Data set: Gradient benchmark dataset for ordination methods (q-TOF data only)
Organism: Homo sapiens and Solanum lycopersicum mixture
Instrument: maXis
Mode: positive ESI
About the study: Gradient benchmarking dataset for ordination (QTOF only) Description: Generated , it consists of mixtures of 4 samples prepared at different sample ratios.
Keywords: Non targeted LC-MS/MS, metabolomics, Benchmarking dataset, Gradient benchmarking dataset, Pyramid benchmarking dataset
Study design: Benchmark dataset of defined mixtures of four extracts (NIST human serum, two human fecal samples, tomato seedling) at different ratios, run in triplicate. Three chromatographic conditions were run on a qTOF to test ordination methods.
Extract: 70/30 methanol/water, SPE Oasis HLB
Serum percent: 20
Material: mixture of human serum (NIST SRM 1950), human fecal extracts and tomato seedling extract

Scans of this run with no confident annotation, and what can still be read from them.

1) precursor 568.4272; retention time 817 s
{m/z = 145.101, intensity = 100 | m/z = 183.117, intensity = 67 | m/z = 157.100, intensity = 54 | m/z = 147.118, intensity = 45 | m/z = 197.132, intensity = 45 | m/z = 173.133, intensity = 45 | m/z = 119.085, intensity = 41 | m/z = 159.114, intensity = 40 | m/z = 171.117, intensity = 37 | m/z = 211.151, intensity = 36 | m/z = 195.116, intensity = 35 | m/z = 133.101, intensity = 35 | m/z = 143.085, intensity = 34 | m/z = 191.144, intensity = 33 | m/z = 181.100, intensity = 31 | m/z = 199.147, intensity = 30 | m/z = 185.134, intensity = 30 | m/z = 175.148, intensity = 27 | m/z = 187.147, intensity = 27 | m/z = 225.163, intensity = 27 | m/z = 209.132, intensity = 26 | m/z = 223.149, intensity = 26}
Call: Fragments with one fitting formula: 173.133 C13H17+, 171.117 C13H15+, 145.101 C11H13+, 133.101 C10H13+, 119.085 C9H11+.

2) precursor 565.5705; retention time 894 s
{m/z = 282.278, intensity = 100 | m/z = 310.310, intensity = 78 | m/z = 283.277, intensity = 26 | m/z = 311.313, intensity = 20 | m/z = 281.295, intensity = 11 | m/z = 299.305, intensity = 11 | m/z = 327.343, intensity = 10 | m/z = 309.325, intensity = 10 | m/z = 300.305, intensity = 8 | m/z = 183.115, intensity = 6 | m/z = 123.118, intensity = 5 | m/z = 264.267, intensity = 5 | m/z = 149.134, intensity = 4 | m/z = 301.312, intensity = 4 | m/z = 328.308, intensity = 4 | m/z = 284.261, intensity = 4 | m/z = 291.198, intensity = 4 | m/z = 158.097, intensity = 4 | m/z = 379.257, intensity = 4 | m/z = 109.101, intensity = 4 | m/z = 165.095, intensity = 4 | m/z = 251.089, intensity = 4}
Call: The ion is C36H73N2O2+. A better scan would help confirm this.

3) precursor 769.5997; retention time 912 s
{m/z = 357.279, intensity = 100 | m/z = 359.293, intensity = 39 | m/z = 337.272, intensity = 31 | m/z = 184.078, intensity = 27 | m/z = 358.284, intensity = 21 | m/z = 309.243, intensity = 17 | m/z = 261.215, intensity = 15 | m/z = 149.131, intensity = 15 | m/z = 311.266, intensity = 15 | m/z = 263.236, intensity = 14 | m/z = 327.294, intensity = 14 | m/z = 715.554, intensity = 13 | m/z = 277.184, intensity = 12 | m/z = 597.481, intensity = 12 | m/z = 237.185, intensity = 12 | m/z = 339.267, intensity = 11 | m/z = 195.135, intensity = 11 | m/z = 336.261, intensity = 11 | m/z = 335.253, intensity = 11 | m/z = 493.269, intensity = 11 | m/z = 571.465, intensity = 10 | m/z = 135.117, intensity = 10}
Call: Fragments with one fitting formula: 135.117 C10H15+.

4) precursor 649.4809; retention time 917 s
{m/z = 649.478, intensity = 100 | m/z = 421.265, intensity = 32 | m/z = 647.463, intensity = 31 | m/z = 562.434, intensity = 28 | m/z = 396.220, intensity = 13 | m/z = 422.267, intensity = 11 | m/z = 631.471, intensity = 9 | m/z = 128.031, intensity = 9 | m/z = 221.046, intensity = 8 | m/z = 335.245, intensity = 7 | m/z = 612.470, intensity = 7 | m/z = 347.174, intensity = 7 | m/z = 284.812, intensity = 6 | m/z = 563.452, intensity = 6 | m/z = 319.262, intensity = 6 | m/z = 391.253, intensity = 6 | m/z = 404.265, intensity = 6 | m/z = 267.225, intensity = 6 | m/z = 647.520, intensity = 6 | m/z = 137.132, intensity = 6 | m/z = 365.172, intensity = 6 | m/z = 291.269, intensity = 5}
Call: Ion formula probably C40H66NaO5+. This ion alone may not settle the call.

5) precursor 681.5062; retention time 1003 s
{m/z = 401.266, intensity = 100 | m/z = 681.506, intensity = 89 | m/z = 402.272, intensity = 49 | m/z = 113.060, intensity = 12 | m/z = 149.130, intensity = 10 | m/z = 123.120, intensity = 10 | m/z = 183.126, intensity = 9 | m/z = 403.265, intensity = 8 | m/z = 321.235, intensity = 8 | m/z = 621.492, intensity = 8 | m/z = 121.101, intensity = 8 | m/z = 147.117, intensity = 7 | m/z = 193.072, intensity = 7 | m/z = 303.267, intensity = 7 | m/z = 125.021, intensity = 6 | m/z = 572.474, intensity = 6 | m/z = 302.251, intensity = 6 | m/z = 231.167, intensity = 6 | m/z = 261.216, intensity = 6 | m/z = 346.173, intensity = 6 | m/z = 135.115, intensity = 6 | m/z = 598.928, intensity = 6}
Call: Fragments with one fitting formula: 147.117 C11H15+, 121.101 C9H13+, 113.060 C6H9O2+.
